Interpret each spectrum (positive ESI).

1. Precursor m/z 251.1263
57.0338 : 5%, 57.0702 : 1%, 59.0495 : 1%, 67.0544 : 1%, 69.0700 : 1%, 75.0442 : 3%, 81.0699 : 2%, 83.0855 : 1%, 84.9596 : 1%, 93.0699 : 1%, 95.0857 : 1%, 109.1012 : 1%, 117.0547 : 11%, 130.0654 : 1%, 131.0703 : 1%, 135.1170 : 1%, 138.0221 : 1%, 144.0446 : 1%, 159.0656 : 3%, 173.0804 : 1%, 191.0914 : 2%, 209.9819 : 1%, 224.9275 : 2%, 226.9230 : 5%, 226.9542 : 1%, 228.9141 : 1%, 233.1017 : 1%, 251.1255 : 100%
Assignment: Low-mass fragments fit 135.1170 C10H15+, 131.0703 C6H11O3+, 130.0654 C9H8N+, 117.0547 C5H9O3+, 109.1012 C8H13+, 95.0857 C7H11+, 93.0699 C7H9+, 83.0855 C6H11+, 81.0699 C6H9+, 75.0442 C3H7O2+, 69.0700 C5H9+, 67.0544 C5H7+, 59.0495 C3H7O+, 57.0702 C4H9+, 57.0338 C3H5O+. Eluted at 2.9 min.

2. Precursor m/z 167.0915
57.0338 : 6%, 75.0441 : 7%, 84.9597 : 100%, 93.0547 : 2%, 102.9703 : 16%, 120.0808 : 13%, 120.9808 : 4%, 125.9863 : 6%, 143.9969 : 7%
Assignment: Low-mass fragments fit 75.0441 C3H7O2+. Eluted at 1.4 min.

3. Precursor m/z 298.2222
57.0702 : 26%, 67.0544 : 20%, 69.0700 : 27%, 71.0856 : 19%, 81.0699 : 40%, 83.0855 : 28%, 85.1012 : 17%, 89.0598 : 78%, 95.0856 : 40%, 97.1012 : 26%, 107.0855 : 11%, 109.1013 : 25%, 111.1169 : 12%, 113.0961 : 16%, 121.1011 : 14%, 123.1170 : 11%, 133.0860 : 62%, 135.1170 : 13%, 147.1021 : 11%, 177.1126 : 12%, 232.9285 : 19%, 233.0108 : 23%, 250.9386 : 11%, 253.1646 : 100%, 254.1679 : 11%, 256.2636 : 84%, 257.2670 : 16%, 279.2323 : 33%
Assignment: Precursor loses C2H7N to 253.1646. Low-mass fragments fit 97.1012 C7H13+, 95.0856 C7H11+, 89.0598 C4H9O2+, 85.1012 C6H13+, 83.0855 C6H11+, 81.0699 C6H9+, 71.0856 C5H11+, 69.0700 C5H9+, 67.0544 C5H7+, 57.0702 C4H9+. Eluted at 2.6 min.

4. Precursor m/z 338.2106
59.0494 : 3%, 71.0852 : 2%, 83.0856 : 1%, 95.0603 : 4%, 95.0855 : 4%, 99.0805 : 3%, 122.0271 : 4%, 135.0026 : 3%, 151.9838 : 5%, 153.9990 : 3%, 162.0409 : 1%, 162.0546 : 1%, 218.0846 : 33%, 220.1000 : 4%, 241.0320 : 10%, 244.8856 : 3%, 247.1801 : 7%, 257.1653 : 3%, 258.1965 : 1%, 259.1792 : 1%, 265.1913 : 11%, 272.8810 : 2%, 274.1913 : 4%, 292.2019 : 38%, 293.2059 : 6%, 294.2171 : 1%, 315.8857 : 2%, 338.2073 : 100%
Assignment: Low-mass fragments fit 99.0805 C6H11O+, 95.0855 C7H11+, 95.0603 C5H7N2+, 59.0494 C3H7O+. Eluted at 2.8 min.

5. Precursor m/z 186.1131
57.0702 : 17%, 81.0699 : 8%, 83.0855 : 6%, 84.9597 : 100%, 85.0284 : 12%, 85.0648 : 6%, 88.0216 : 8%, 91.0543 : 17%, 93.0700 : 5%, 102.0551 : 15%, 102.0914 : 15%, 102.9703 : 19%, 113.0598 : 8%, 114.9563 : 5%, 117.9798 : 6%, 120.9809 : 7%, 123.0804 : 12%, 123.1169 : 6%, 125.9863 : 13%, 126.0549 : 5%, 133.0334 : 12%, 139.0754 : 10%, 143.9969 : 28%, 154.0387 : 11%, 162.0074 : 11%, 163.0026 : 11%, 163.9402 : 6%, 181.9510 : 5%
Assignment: Ion formula probably C9H16NO3+. The call may need more than this one scan. Much of the strong signal is not assigned to this ion. Eluted at 2.5 min.

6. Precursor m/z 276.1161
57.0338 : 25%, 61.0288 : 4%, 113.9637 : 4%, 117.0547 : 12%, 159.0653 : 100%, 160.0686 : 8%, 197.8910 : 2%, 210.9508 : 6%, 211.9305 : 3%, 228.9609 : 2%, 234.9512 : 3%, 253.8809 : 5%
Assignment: Low-mass fragments fit 117.0547 C5H9O3+, 57.0338 C3H5O+. Eluted at 1.9 min.

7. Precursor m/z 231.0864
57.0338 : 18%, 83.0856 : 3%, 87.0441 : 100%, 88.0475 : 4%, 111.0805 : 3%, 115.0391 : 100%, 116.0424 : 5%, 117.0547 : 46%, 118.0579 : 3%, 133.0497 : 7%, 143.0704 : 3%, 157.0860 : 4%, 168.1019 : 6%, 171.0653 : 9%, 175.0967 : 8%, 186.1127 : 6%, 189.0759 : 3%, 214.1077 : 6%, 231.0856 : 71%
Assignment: Ion formula probably C10H15O6+. Eluted at 2.7 min.
Peak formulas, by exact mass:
- 57.0338 C3H5O+
- 87.0441 C4H7O2+
- 115.0391 C5H7O3+
- 117.0547 C5H9O3+
- 133.0497 C5H9O4+
- 171.0653 C8H11O4+
- 175.0967 C8H15O4+
- 231.0856 C10H15O6+ (precursor)

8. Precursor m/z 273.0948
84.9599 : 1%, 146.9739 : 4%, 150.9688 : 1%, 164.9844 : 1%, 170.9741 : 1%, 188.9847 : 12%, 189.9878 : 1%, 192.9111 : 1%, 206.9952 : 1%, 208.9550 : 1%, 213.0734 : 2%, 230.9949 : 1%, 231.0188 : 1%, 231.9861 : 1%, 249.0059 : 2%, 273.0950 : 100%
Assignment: Ion formula probably C10H18NaO7+. This ion alone may not settle the call. Eluted at 1.5 min.

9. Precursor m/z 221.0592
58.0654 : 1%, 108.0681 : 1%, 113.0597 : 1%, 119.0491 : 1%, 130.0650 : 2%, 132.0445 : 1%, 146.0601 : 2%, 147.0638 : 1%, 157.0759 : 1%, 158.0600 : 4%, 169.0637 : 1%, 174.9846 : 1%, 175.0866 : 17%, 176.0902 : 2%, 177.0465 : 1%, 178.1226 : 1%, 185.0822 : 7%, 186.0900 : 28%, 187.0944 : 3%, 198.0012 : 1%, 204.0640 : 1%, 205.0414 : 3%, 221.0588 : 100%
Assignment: Ion formula probably C10H10ClN4+. Eluted at 1.3 min.
Peak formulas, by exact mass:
- 130.0650 C9H8N+
- 185.0822 C10H9N4+
- 186.0900 C10H10N4+•
- 221.0588 C10H10ClN4+ (precursor)
Candidates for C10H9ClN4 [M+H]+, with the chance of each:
- 4-N-(6-chloropyridazin-3-yl)benzene-1,4-diamine, Nc1ccc(Nc2ccc(Cl)nn2)cc1, p=0.14
- something else, p=0.86

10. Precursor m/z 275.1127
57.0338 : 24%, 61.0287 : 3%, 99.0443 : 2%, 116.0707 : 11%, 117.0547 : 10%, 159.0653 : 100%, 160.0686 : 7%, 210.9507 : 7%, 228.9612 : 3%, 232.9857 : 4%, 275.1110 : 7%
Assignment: Ion formula probably C12H19O7+. The call may need more than this one scan. Eluted at 2.9 min.
Peak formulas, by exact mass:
- 57.0338 C3H5O+
- 117.0547 C5H9O3+
- 159.0653 C7H11O4+
- 275.1110 C12H19O7+ (precursor)

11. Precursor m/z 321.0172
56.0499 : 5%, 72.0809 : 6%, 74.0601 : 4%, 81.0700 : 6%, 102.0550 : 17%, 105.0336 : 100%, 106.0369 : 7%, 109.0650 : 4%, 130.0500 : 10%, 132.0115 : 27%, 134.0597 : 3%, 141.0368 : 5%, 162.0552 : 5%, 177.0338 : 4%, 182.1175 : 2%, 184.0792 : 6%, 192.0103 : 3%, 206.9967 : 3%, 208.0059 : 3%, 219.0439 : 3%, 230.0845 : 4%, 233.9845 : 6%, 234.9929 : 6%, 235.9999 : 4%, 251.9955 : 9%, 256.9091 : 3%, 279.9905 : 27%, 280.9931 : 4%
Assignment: Formula candidates: C13H9N2O6S+ (score 0.72, explains 75%). The first would be C13H8N2O6S as [M+H]+. If C13H9N2O6S+: fragment formulas: 279.9905 C11H6NO6S+, 251.9955 C10H6NO5S+, 105.0336 C7H5O+. Eluted at 2.3 min.

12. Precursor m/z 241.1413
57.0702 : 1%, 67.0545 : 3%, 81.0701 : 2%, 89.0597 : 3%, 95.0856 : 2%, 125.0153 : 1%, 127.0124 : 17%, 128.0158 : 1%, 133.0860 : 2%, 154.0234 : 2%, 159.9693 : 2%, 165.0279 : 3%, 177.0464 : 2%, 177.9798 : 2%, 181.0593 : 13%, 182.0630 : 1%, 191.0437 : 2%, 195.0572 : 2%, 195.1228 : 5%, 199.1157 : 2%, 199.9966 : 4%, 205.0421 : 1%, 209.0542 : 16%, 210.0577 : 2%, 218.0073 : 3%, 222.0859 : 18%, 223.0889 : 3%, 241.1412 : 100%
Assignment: Low-mass fragments fit 133.0860 C6H13O3+, 89.0597 C4H9O2+, 57.0702 C4H9+. Eluted at 2.9 min.

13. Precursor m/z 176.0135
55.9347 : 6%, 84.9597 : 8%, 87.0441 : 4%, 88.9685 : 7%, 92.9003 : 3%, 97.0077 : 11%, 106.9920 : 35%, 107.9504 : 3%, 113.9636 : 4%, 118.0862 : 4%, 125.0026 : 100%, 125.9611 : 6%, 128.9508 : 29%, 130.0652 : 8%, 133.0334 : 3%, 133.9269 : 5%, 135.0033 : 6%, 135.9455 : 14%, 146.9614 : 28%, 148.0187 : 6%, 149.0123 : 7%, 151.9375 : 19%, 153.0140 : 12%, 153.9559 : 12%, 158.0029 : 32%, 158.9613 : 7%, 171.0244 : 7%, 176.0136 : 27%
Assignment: Precursor loses H2O to 158.0029. Eluted at 2.0 min.

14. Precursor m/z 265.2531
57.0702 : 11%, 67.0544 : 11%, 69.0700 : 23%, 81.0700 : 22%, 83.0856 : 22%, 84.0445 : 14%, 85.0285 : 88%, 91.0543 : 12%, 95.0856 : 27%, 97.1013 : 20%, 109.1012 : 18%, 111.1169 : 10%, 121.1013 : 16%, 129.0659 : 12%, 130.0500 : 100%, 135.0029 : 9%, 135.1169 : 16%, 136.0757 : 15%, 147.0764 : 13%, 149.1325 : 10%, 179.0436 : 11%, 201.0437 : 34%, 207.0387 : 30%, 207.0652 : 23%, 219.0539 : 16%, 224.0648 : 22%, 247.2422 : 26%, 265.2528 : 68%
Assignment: Ion formula C18H33O+; adduct and structure open. Much of the strong signal is not assigned to this ion. Eluted at 2.6 min.

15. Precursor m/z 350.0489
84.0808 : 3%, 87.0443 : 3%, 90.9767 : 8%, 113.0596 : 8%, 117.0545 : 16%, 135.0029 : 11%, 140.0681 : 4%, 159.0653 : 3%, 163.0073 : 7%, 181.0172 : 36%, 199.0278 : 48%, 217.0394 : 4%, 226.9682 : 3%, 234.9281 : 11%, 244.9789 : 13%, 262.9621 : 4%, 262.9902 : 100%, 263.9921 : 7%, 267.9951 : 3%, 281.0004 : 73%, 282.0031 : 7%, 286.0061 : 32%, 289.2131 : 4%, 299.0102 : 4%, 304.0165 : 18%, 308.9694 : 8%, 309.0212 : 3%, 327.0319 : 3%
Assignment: Low-mass fragments fit 117.0545 C5H9O3+, 113.0596 C6H9O2+. Eluted at 2.9 min.

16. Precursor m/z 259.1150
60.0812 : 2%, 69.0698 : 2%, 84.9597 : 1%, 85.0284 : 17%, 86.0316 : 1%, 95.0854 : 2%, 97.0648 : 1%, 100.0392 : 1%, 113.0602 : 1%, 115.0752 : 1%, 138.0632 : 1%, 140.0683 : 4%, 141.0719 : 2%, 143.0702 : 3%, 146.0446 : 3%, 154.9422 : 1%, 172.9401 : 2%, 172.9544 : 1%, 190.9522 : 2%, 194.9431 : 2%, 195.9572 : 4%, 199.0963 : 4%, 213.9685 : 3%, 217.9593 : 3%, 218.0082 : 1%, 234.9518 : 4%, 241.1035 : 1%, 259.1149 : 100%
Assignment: Ion formula probably C10H20NaO6+. This ion alone may not settle the call. Eluted at 2.8 min.

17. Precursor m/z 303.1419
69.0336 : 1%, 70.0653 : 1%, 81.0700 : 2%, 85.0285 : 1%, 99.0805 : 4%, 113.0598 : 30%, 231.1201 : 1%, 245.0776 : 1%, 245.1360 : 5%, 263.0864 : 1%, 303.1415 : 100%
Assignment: Formula candidates: C12H24NaO7+ (score 0.13, explains 77%); C18H23O2S+ (score 0.11, explains 73%). Low-mass fragments fit 113.0598 C6H9O2+, 99.0805 C6H11O+, 81.0700 C6H9+. Eluted at 3.0 min.

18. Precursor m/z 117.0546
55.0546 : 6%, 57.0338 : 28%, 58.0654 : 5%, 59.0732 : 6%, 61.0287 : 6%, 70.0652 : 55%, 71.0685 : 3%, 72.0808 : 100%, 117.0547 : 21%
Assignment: Precursor loses C2H4O2 to 57.0338. Low-mass fragments fit 61.0287 C2H5O2+, 57.0338 C3H5O+, 55.0546 C4H7+. Eluted at 2.3 min.

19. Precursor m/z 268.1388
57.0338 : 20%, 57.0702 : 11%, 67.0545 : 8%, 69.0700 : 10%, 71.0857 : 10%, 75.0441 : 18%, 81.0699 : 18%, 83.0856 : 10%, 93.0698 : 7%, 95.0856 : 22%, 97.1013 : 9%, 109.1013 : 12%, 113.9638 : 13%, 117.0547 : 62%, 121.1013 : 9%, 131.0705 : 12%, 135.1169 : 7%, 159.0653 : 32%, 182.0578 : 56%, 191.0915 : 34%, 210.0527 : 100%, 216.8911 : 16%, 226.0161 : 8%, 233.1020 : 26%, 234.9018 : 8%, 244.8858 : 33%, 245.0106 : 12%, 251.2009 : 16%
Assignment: Ion C10H22NO7+, likely [M+NH4]+ of C10H18O7; structure open. Eluted at 2.0 min.
Peak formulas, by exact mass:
- 57.0338 C3H5O+
- 57.0702 C4H9+
- 67.0545 C5H7+
- 69.0700 C5H9+
- 71.0857 C5H11+
- 75.0441 C3H7O2+
- 81.0699 C6H9+
- 83.0856 C6H11+
- 93.0698 C7H9+
- 95.0856 C7H11+
- 97.1013 C7H13+
- 109.1013 C8H13+
- 117.0547 C5H9O3+
- 121.1013 C9H13+
- 131.0705 C6H11O3+
- 159.0653 C7H11O4+
- 182.0578 C9H10O4+•
- 191.0915 C8H15O5+
- 233.1020 C10H17O6+
Candidates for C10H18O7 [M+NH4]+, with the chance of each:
- CC(=O)OCC(CO)OC(CO)COC(C)=O, p=0.15
- [3-(3-acetyloxy-2-hydroxypropoxy)-2-hydroxypropyl] acetate, CC(=O)OCC(O)COCC(O)COC(C)=O, p=0.05
- CC(=O)OC(CO)COCC(CO)OC(C)=O, p=0.05
- [3-(2-acetyloxy-3-hydroxypropoxy)-2-hydroxypropyl] acetate, CC(=O)OCC(O)COCC(CO)OC(C)=O, p=0.04
- something else, p=0.71

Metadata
Organism: Baboon
Instrument: Q Exactive
Study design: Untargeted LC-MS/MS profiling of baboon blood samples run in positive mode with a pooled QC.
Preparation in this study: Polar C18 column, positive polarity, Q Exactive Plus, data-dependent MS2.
Material: blood
Method: Polar C18, positive polarity, Q Exactive Plus, ddMS2
Study: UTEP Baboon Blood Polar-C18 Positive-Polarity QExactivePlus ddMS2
